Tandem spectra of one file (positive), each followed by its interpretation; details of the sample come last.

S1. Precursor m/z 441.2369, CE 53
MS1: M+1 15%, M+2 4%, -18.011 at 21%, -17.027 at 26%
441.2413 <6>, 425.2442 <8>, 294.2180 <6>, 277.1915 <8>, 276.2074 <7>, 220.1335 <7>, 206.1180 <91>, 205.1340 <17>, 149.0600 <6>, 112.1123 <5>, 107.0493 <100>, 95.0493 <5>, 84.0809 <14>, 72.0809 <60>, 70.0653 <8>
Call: Ranked ion formulas (unconfirmed): C23H34N2NaO5+ (score 0.17, explains 96%). Fragments with one fitting formula: 107.0493 C7H7O+, 84.0809 C5H10N+, 72.0809 C4H10N+, 70.0653 C4H8N+. RT 13.6 min.

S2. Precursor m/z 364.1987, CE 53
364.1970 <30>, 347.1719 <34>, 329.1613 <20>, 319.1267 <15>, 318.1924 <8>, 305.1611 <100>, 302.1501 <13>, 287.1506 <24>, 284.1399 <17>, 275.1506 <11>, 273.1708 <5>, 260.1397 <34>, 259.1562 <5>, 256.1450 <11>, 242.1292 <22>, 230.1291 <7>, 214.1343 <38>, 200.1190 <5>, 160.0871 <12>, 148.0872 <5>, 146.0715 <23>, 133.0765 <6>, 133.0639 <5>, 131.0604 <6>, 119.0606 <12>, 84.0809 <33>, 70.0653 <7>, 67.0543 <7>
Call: Best ion formula, uncertain: C17H26N5O4+. Confidence 0.82. The spectrum may be mixed. RT 13.6 min.
Peaks: 364.1970 C17H26N5O4+ (precursor) | 347.1719 C17H23N4O4+ (loss of NH3) | 329.1613 C17H21N4O3+ (loss of H2O + NH3) | 318.1924 C16H24N5O2+ (loss of CH2O2) | 305.1611 C15H21N4O3+ (loss of C2H5NO) | 302.1501 C16H20N3O3+ (loss of CH6N2O) | 287.1506 C15H19N4O2+ (loss of C2H7NO2) | 284.1399 C16H18N3O2+ (loss of CH8N2O2) | 275.1506 C14H19N4O2+ (loss of C3H7NO2) | 273.1708 C15H21N4O+ (loss of C2H5NO3) | 260.1397 C14H18N3O2+ (loss of C3H8N2O2) | 259.1562 C14H19N4O+ (loss of C3H7NO3) | 256.1450 C15H18N3O+ (loss of C2H8N2O3) | 242.1292 C14H16N3O+ (loss of C3H10N2O3) | 230.1291 C13H16N3O+ (loss of C4H10N2O3) | 214.1343 C13H16N3+ (loss of C4H10N2O4) | 200.1190 C12H14N3+ (loss of C5H12N2O4) | 160.0871 C9H10N3+ | 148.0872 C8H10N3+ | 146.0715 C8H8N3+ | 133.0765 C8H9N2+ | 131.0604 C8H7N2+ | 119.0606 C7H7N2+ | 84.0809 C5H10N+ | 70.0653 C4H8N+ | 67.0543 C5H7+

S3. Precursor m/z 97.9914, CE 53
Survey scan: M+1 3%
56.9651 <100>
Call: Reads as inorganic or metal-containing ion. Confidence 0.80. RT 13.5 min.

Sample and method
Species named by the depositors: Mus musculus
MS platform: Thermo Q Exactive Orbitrap
Run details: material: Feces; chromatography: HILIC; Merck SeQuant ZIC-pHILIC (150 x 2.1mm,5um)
Title: Human to mouse microbiota transfer model demonstrates disease-modifying effects of the short-chain fatty acid biotherapy modified microbiota
